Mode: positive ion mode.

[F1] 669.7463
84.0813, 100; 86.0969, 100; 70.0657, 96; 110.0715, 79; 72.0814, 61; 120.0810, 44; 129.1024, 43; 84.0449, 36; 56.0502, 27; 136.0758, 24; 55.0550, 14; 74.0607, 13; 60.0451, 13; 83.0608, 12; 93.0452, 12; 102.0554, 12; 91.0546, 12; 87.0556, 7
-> Low-mass fragments fit 120.0810 C8H10N+, 102.0554 C4H8NO2+, 93.0452 C5H5N2+, 91.0546 C7H7+, 87.0556 C3H7N2O+, 86.0969 C5H12N+, 84.0813 C5H10N+, 84.0449 C4H6NO+, 83.0608 C4H7N2+, 74.0607 C3H8NO+, 72.0814 C4H10N+, 70.0657 C4H8N+, 60.0451 C2H6NO+, 56.0502 C3H6N+, 55.0550 C4H7+. Often a marker: 120.0810 (phenylalanine immonium), 86.0969 (leucine or isoleucine immonium), 84.0813 (lysine or pipecolate immonium); isomers are possible. Retention time: 6.0 min.

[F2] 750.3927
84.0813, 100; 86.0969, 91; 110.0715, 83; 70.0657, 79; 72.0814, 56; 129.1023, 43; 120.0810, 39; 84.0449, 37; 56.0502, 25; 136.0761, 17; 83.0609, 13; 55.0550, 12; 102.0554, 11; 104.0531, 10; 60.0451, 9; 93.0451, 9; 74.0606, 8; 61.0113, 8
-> Low-mass fragments fit 120.0810 C8H10N+, 102.0554 C4H8NO2+, 93.0451 C5H5N2+, 86.0969 C5H12N+, 84.0813 C5H10N+, 84.0449 C4H6NO+, 83.0609 C4H7N2+, 74.0606 C3H8NO+, 72.0814 C4H10N+, 70.0657 C4H8N+, 60.0451 C2H6NO+, 56.0502 C3H6N+, 55.0550 C4H7+. Often a marker: 120.0810 (phenylalanine immonium), 86.0969 (leucine or isoleucine immonium), 84.0813 (lysine or pipecolate immonium); isomers are possible. Retention time: 6.0 min.

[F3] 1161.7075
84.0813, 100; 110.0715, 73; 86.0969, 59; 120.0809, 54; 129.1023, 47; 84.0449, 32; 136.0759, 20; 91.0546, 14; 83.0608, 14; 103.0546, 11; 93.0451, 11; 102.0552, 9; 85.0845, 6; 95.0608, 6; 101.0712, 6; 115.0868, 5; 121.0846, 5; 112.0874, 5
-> Low-mass fragments fit 120.0809 C8H10N+, 115.0868 C5H11N2O+, 103.0546 C8H7+, 102.0552 C4H8NO2+, 101.0712 C4H9N2O+, 95.0608 C5H7N2+, 93.0451 C5H5N2+, 91.0546 C7H7+, 86.0969 C5H12N+, 84.0813 C5H10N+, 84.0449 C4H6NO+, 83.0608 C4H7N2+. Often a marker: 120.0809 (phenylalanine immonium), 86.0969 (leucine or isoleucine immonium), 84.0813 (lysine or pipecolate immonium); isomers are possible. Retention time: 6.0 min.

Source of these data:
Species: Golden Syrian hamster
Mass spectrometer: Q Exactive Plus
Preparation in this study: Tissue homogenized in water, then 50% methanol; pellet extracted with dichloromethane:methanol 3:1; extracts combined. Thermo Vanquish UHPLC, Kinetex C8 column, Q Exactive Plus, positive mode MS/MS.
Material: spleen
Health: infected with Leishmania donovani
Treatment: no antibiotics
Method: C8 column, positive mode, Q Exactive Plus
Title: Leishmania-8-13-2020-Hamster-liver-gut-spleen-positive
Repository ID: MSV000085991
